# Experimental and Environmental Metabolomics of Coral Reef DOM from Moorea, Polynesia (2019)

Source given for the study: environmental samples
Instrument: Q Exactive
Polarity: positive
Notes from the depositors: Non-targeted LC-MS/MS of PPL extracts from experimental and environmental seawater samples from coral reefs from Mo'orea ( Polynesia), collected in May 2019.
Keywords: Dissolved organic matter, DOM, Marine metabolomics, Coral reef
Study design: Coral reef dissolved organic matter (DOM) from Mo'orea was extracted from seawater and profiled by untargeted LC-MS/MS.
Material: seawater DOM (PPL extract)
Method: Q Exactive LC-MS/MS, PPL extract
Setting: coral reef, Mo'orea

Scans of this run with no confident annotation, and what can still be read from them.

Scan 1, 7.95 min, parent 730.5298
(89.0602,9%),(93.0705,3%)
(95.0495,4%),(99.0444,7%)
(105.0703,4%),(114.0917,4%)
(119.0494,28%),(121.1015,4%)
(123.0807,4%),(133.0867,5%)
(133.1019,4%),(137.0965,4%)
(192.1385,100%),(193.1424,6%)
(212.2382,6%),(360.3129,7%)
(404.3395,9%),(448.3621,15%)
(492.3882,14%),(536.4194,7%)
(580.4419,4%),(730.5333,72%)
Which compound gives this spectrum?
By mass alone: 99.0444 C5H7O2+, 89.0602 C4H9O2+.

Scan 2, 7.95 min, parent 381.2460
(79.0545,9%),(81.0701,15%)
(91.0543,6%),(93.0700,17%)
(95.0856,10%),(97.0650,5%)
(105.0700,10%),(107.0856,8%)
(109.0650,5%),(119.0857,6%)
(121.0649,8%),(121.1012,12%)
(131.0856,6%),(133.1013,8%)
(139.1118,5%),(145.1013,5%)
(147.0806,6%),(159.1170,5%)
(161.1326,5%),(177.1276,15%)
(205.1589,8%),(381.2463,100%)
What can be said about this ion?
Tentative formulas, best first: C22H37O3S+ 0.57. If C22H37O3S+: main product ions: 205.1589 C14H21O+, 177.1276 C12H17O+, 161.1326 C12H17+, 159.1170 C12H15+, 147.0806 C10H11O+, 145.1013 C11H13+, 139.1118 C9H15O+, 133.1013 C10H13+, 131.0856 C10H11+, 121.1012 C9H13+, 121.0649 C8H9O+, 119.0857 C9H11+, 109.0650 C7H9O+, 107.0856 C8H11+, 105.0700 C8H9+, 97.0650 C6H9O+, 95.0856 C7H11+, 93.0700 C7H9+, 91.0543 C7H7+, 81.0701 C6H9+, 79.0545 C6H7+.

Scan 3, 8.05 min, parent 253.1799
(81.0701,11%) [C6H9+],(85.0649,36%) [C5H9O+]
(95.0856,9%) [C7H11+],(107.0856,16%) [C8H11+]
(109.0649,15%) [C7H9O+],(113.0598,16%) [C6H9O2+]
(119.0856,12%) [C9H11+],(121.1013,10%) [C9H13+]
(127.0755,19%) [C7H11O2+],(133.1013,13%) [C10H13+]
(147.1170,10%) [C11H15+],(151.0755,14%) [C9H11O2+]
(159.1170,19%) [C12H15+ (loss of C3H10O3)],(173.1327,12%) [C13H17+ (loss of C2H8O3)]
(179.0705,25%),(197.0810,60%)
(199.1482,10%) [C15H19+ (loss of 3 H2O)],(207.1381,100%) [C13H19O2+ (loss of C2H6O)]
(217.1587,10%) [C15H21O+ (loss of 2 H2O)],(221.1175,11%)
(235.1329,14%),(235.1695,12%) [C15H23O2+ (loss of H2O)]
Best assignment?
C15H25O3+; most likely C15H24O3 as [M+H]+. No structure assigned. Confidence 0.82.

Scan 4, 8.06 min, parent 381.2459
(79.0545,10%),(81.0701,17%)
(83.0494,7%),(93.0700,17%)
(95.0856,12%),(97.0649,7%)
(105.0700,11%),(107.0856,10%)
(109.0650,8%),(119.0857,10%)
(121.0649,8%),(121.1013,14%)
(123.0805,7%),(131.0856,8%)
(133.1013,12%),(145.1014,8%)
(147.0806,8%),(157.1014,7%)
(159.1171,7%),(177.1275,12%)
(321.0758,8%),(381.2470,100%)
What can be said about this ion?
By mass alone: 159.1171 C12H15+, 157.1014 C12H13+, 145.1014 C11H13+, 133.1013 C10H13+, 131.0856 C10H11+, 123.0805 C8H11O+, 121.1013 C9H13+, 121.0649 C8H9O+, 119.0857 C9H11+, 109.0650 C7H9O+, 107.0856 C8H11+, 105.0700 C8H9+, 97.0649 C6H9O+, 95.0856 C7H11+, 93.0700 C7H9+, 83.0494 C5H7O+, 81.0701 C6H9+, 79.0545 C6H7+. Tentative formulas, best first: C22H37O3S+ 0.44.

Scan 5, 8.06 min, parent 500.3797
(81.0702,7%) [C6H9+],(85.0286,100%) [C4H5O2+]
(89.0598,7%) [C4H9O2+],(91.0390,6%) [C3H7O3+]
(93.0700,7%) [C7H9+],(95.0493,7%) [C6H7O+]
(95.0857,6%) [C7H11+],(97.0285,27%) [C5H5O2+]
(99.0442,10%) [C5H7O2+],(99.0804,6%) [C6H11O+]
(107.0857,8%) [C8H11+],(109.0286,9%) [C6H5O2+]
(115.0755,15%) [C6H11O2+],(117.0911,52%) [C6H13O2+]
(119.0857,6%) [C9H11+],(127.0391,40%) [C6H7O3+]
(145.0498,58%) [C6H9O4+],(163.0605,7%) [C6H11O5+]
(175.1332,24%) [C9H19O3+],(183.1382,7%) [C11H19O2+]
(192.1382,11%) [C12H18NO+],(233.1752,13%) [C12H25O4+]
Best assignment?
Tentatively PPG (8), CC(O)COC(C)COC(C)COC(C)COC(C)COC(C)COC(C)COC(C)CO or a related isomer (C24H50O9, [M+NH4]+). Likely class: Organooxygen compounds. Confidence 0.54.
Possible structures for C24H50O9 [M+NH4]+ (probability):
- PPG (8), CC(O)COC(C)COC(C)COC(C)COC(C)COC(C)COC(C)COC(C)CO (0.18)
- OCCCOCCCOCCCOCCCOCCCOCCCOCCCOCCCO (0.04)
- none of these (0.78)

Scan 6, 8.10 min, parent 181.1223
(79.0545,3%) [C6H7+],(81.0701,5%) [C6H9+]
(83.0494,3%) [C5H7O+ (loss of C6H10O)],(85.0286,3%) [C4H5O2+ (loss of C7H12)]
(93.0700,10%) [C7H9+ (loss of C4H8O2)],(95.0492,3%) [C6H7O+ (loss of C5H10O)]
(95.0856,7%) [C7H11+ (loss of C4H6O2)],(97.0649,3%) [C6H9O+ (loss of C5H8O)]
(107.0856,16%) [C8H11+ (loss of C3H6O2)],(109.1011,2%) [C8H13+ (loss of C3H4O2)]
(121.0649,5%) [C8H9O+ (loss of C3H8O)],(121.1013,16%) [C9H13+ (loss of C2H4O2)]
(123.0805,8%) [C8H11O+ (loss of C3H6O)],(125.0599,10%) [C7H9O2+ (loss of C4H8)]
(135.0806,3%) [C9H11O+ (loss of C2H6O)],(135.1169,22%) [C10H15+ (loss of CH2O2)]
(139.0756,5%) [C8H11O2+ (loss of C3H6)],(145.1013,6%) [C11H13+ (loss of 2 H2O)]
(149.0963,5%) [C10H13O+ (loss of CH4O)],(153.1275,2%) [C10H17O+ (loss of CO)]
(163.1119,21%) [C11H15O+ (loss of H2O)],(181.1224,100%) [C11H17O2+ (precursor)]
What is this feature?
[M+H]+ of C11H16O2, probably Dihydroactinidiolide, CC1(C)CCCC2(C)OC(=O)C=C12. Likely class: Benzofurans. Confidence 0.82.
Possible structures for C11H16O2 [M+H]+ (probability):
- Dihydroactinidiolide, CC1(C)CCCC2(C)OC(=O)C=C12 (0.82)
- none of these (0.18)

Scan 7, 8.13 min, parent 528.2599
(129.0700,5%) [C10H9+],(131.0856,5%) [C10H11+]
(143.0856,4%) [C11H11+],(159.0807,10%) [C11H11O+]
(169.1013,5%) [C13H13+],(171.0805,8%) [C12H11O+]
(171.1169,6%) [C13H15+],(179.0855,5%) [C14H11+]
(195.0807,6%) [C14H11O+],(197.0963,10%) [C14H13O+]
(223.0757,100%) [C15H11O2+],(225.0914,14%) [C15H13O2+]
(245.1171,4%) [C15H17O3+],(253.1227,7%) [C17H17O2+]
(263.1069,5%) [C18H15O2+],(393.1855,8%) [C28H25O2+]
(403.1699,10%),(411.1960,8%) [C28H27O3+]
(421.1804,21%),(439.1911,23%) [C29H27O4+ (loss of H11NO4)]
(457.2014,19%) [C29H29O5+ (loss of H9NO3)],(475.2108,8%) [C29H31O6+ (loss of 2 H2O + NH3)]
Best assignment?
C29H38NO8+; most likely C29H34O8 as [M+NH4]+. No structure assigned. Confidence 0.72.

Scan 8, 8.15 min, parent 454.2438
(89.0598,25%) [C4H9O2+],(101.0599,4%)
(117.0911,19%) [C6H13O2+],(135.1017,100%) [C6H15O3+]
(138.1278,5%),(221.0963,5%) [C16H13O+]
(223.0758,10%) [C15H11O2+],(239.1070,11%) [C16H15O2+]
(249.0913,6%) [C17H13O2+],(267.1020,27%)
(285.1126,15%),(347.1489,6%)
(373.2007,3%),(401.1920,3%)
(419.2074,7%) [C23H31O7+ (loss of H2O + NH3)]
Which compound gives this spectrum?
Ion formula probably C23H36NO8+. Confidence 0.52.

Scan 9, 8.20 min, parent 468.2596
(89.0598,23%) [C4H9O2+],(117.0911,13%) [C6H13O2+]
(135.1016,100%) [C6H15O3+],(158.1542,3%)
(235.1121,3%),(237.0912,31%) [C16H13O2+]
(253.1227,7%) [C17H17O2+],(263.1069,11%)
(281.1175,36%),(299.1281,13%)
(361.1647,5%)
Which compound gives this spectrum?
C24H38NO8+; most likely C24H34O8 as [M+NH4]+. No structure assigned. This scan alone may not settle the call. Confidence 0.90.

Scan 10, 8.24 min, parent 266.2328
(97.1013,8%) [C7H13+],(101.0962,5%) [C6H13O+]
(115.1119,85%) [C7H15O+ (piece *C(C)COCCCC)],(117.0911,40%) [C6H13O2+ (piece *CC(C)OCC(C)O)]
(173.1538,100%) [C10H21O2+ (piece *C(C)COC(C)COCCCC)],(249.2064,65%) [C13H29O4+ (loss of NH3)]
Best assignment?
[M+NH4]+ of C13H28O4, probably Tri(propylene glycol) butyl ether, CCCCOCC(C)OCC(C)OCC(C)O. Likely class: Organooxygen compounds. Confidence 0.71.
Possible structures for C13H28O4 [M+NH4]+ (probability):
- Tri(propylene glycol) butyl ether, CCCCOCC(C)OCC(C)OCC(C)O (0.71)
- 3-[3-(3-butoxypropoxy)propoxy]propan-1-ol, CCCCOCCCOCCCOCCCO (0.08)
- none of these (0.21)

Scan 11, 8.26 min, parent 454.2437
(89.0599,31%) [C4H9O2+],(95.0856,8%) [C7H11+]
(99.0441,8%) [C5H7O2+],(107.0857,7%) [C8H11+]
(109.0649,8%) [C7H9O+],(117.0912,27%) [C6H13O2+]
(119.0857,9%) [C9H11+],(121.1012,8%) [C9H13+]
(135.1017,100%) [C6H15O3+],(138.1279,34%)
(158.1541,8%) [C9H20NO+],(211.1120,9%) [C15H15O+]
(221.0977,12%),(239.1072,30%) [C16H15O2+]
(257.1177,14%),(267.1020,36%)
(285.1129,24%),(290.2482,8%) [C19H32NO+]
(359.1855,8%) [C21H27O5+ (loss of C2H9NO3)],(373.2004,9%) [C22H29O5+ (loss of CH7NO3)]
(401.1926,9%),(419.2056,16%)
Annotation?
Ion formula probably C23H36NO8+. Confidence 0.52.

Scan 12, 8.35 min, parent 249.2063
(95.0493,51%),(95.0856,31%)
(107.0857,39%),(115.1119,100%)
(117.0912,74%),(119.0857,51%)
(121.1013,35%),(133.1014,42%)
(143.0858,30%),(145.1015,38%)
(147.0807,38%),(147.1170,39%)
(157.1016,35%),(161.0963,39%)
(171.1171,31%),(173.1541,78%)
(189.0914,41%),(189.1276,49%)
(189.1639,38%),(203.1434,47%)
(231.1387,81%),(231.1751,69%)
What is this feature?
C13H29O4+; most likely C13H28O4 as [M+H]+. No structure assigned.

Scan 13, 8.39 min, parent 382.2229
(89.0598,6%) [C4H9O2+],(117.0911,36%) [C6H13O2+]
(129.0699,14%) [C10H9+],(135.1017,27%) [C6H15O3+]
(141.0700,15%) [C11H9+],(143.0856,76%) [C11H11+]
(157.1013,10%) [C12H13+],(167.0857,26%) [C13H11+]
(175.0755,4%),(183.0806,26%) [C13H11O+]
(185.0962,89%) [C13H13O+],(195.0807,4%) [C14H11O+]
(203.1068,74%) [C13H15O2+],(213.0911,45%)
(257.1174,21%),(275.1280,100%)
(319.1903,4%),(347.1854,8%) [C20H27O5+ (loss of H2O + NH3)]
(365.1967,8%) [C20H29O6+ (loss of NH3)]
Annotation?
C20H32NO6+; most likely C20H28O6 as [M+NH4]+. No structure assigned. Confidence 0.96.

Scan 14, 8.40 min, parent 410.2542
(81.0701,28%) [C6H9+],(93.0700,28%) [C7H9+]
(95.0856,32%) [C7H11+],(107.0857,35%) [C8H11+]
(109.1014,31%) [C8H13+],(121.1014,28%) [C9H13+]
(133.1014,35%) [C10H13+],(145.1014,29%) [C11H13+]
(269.1542,29%),(297.1495,29%) [C19H21O3+]
(315.1595,50%) [C19H23O4+ (loss of C3H13NO2)],(329.1748,38%) [C20H25O4+ (loss of C2H11NO2)]
(329.2119,29%) [C21H29O3+ (loss of CH7NO3)],(333.1701,31%) [C19H25O5+ (loss of C3H11NO)]
(343.1541,31%),(347.1856,50%) [C20H27O5+ (loss of C2H9NO)]
(357.1691,35%),(357.2072,50%) [C22H29O4+ (loss of 2 H2O + NH3)]
(361.1653,48%),(375.1800,100%)
(375.2182,67%),(393.1906,78%)
What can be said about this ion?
C22H36NO6+; most likely C22H32O6 as [M+NH4]+. No structure assigned. Confidence 0.97.

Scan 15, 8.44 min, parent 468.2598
(81.0702,3%),(89.0599,25%) [C4H9O2+]
(95.0856,3%),(99.0442,3%)
(117.0912,13%) [C6H13O2+],(135.1017,100%) [C6H15O3+]
(227.1075,4%),(235.1124,12%) [C17H15O+]
(253.1229,5%) [C17H17O2+],(263.1071,17%)
(281.1176,12%),(299.1283,23%)
(361.1656,4%),(433.2244,4%)
Identity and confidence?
C24H38NO8+; most likely C24H34O8 as [M+NH4]+. No structure assigned. This scan alone may not settle the call. Confidence 0.91.

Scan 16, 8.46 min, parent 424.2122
(101.0598,100%) [C5H9O2+],(105.0701,10%) [C8H9+]
(131.0857,26%) [C10H11+],(143.0857,23%) [C11H11+]
(157.0651,13%) [C11H9O+],(157.1014,10%) [C12H13+]
(159.0808,10%) [C11H11O+],(171.0807,78%) [C12H11O+]
(185.0961,11%) [C13H13O+],(201.0914,12%) [C13H13O2+]
(213.0913,20%) [C14H13O2+],(230.1177,12%) [C14H16NO2+]
(281.1328,11%) [C22H17+],(283.1470,13%)
(307.1479,13%) [C24H19+],(325.1586,56%) [C24H21O+ (loss of CH9NO4)]
(342.1857,21%) [C24H24NO+ (loss of CH6O4)],(353.1529,19%)
(371.1668,12%),(388.1902,11%) [C25H26NO3+ (loss of 2 H2O)]
(389.1946,14%),(407.2087,11%) [C25H29NO4+•]
Best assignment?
C25H30NO5+; most likely C25H29NO5 as [M+H]+. No structure assigned. Confidence 0.83.

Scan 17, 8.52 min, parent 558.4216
(99.0805,5%) [C6H11O+],(101.0962,3%)
(115.0755,12%) [C6H11O2+],(117.0911,100%) [C6H13O2+]
(175.1331,43%) [C9H19O3+],(233.1752,15%) [C12H25O4+]
(291.2172,4%),(541.3954,3%)
What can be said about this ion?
Tentatively PPG (9), CC(O)COC(C)COC(C)COC(C)COC(C)COC(C)COC(C)COC(C)COC(C)CO (C27H56O10, [M+NH4]+). Likely class: Organooxygen compounds. Confidence 0.67.
Possible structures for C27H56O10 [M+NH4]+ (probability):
- PPG (9), CC(O)COC(C)COC(C)COC(C)COC(C)COC(C)COC(C)COC(C)COC(C)CO (0.67)
- none of these (0.33)

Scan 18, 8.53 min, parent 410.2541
(81.0702,24%) [C6H9+],(91.0581,24%)
(93.0701,27%) [C7H9+],(95.0857,32%) [C7H11+]
(107.0857,32%) [C8H11+],(109.0650,25%) [C7H9O+]
(121.1015,25%) [C9H13+],(145.1012,23%) [C11H13+]
(159.1169,24%) [C12H15+],(183.1017,25%) [C10H15O3+]
(315.1596,24%) [C19H23O4+ (loss of C3H13NO2)],(329.1749,37%) [C20H25O4+ (loss of C2H11NO2)]
(343.1543,23%),(347.1856,50%) [C20H27O5+ (loss of C2H9NO)]
(357.0498,30%),(357.1690,28%)
(357.2069,46%) [C22H29O4+ (loss of 2 H2O + NH3)],(359.0290,100%)
(361.1648,46%),(375.1802,74%)
(375.2178,52%) [C22H31O5+ (loss of H2O + NH3)],(393.1891,61%)
Which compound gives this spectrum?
C22H36NO6+; most likely C22H32O6 as [M+NH4]+. No structure assigned. Confidence 0.96.

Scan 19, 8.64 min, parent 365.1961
(89.0599,6%) [C4H9O2+],(99.0441,7%) [C5H7O2+]
(117.0911,32%) [C6H13O2+],(126.0527,76%)
(129.0700,45%) [C10H9+],(131.0856,8%) [C10H11+]
(141.0700,14%) [C11H9+],(143.0858,15%) [C11H11+]
(157.1014,21%) [C12H13+],(167.0857,76%) [C13H11+]
(183.0806,7%) [C13H11O+],(185.0963,100%) [C13H13O+]
(203.1068,15%) [C13H15O2+],(213.0912,8%)
(229.1226,20%) [C15H17O2+],(231.1017,11%) [C14H15O3+]
(240.2325,48%),(257.1176,29%)
(262.2144,72%),(275.1282,11%) [C16H19O4+ (loss of C4H10O2)]
(307.2723,92%),(319.1910,7%) [C19H27O4+ (loss of CH2O2)]
What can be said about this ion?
C20H29O6+; most likely C20H28O6 as [M+H]+. No structure assigned. Confidence 0.83.

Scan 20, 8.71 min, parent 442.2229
(105.0700,12%) [C8H9+],(129.0699,7%) [C10H9+]
(131.0856,7%) [C10H11+],(143.0857,21%) [C11H11+]
(145.1014,7%) [C11H13+],(157.0651,13%) [C11H9O+]
(157.1013,10%) [C12H13+],(159.0807,11%) [C11H11O+]
(171.0806,100%) [C12H11O+],(185.0962,11%) [C13H13O+]
(211.0757,8%) [C14H11O2+],(213.0912,17%) [C14H13O2+]
(231.1018,23%) [C14H15O3+],(283.1478,8%) [C22H19+]
(287.1430,13%),(307.1488,11%) [C24H19+]
(325.1590,38%) [C24H21O+],(335.1435,13%)
(343.1696,41%) [C24H23O2+ (loss of CH9NO4)],(353.1541,37%) [C25H21O2+ (loss of H11NO4)]
(371.1643,20%) [C25H23O3+ (loss of H9NO3)],(389.1747,18%) [C25H25O4+ (loss of 2 H2O + NH3)]
Identity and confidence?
C25H32NO6+; most likely C25H28O6 as [M+NH4]+. No structure assigned. Confidence 0.90.

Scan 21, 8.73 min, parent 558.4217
(81.0702,6%) [C6H9+],(89.0599,7%) [C4H9O2+]
(93.0701,3%),(97.0649,5%) [C6H9O+]
(99.0442,11%) [C5H7O2+],(99.0806,7%) [C6H11O+]
(101.0963,5%) [C6H13O+],(107.0855,4%)
(109.0648,4%),(109.1012,4%) [C8H13+]
(115.0756,24%) [C6H11O2+],(117.0911,100%) [C6H13O2+]
(119.0855,3%),(123.0807,3%)
(133.0864,4%) [C6H13O3+],(133.1015,4%) [C10H13+]
(135.0808,4%),(157.1224,3%)
(175.1331,45%) [C9H19O3+],(233.1749,20%) [C12H25O4+]
(291.2170,5%) [C15H31O5+],(447.3477,3%)
What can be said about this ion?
Tentatively PPG (9), CC(O)COC(C)COC(C)COC(C)COC(C)COC(C)COC(C)COC(C)COC(C)CO (C27H56O10, [M+NH4]+). Likely class: Organooxygen compounds. Confidence 0.64.
Possible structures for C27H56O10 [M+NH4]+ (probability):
- PPG (9), CC(O)COC(C)COC(C)COC(C)COC(C)COC(C)COC(C)COC(C)COC(C)CO (0.64)
- none of these (0.36)

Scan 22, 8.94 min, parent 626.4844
(81.0701,1%),(84.0811,2%)
(86.0966,3%),(89.0599,6%) [C4H9O2+]
(99.0442,3%) [C5H7O2+],(114.0915,4%)
(133.0862,1%) [C6H13O3+],(212.2373,2%) [C14H30N+]
(220.1548,1%) [C10H22NO4+],(238.2532,3%) [C16H32N+]
(240.2690,5%) [C16H34N+],(256.2638,5%) [C16H34NO+]
(300.2899,3%) [C18H38NO2+],(344.3173,1%)
(388.3426,33%) [C22H46NO4+],(432.3689,17%) [C24H50NO5+]
(476.3954,21%) [C26H54NO6+],(626.4846,100%) [C32H68NO10+ (precursor)]
Annotation?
Ion formula probably C32H68NO10+. This spectrum alone may not be enough to confirm it. Confidence 0.68.
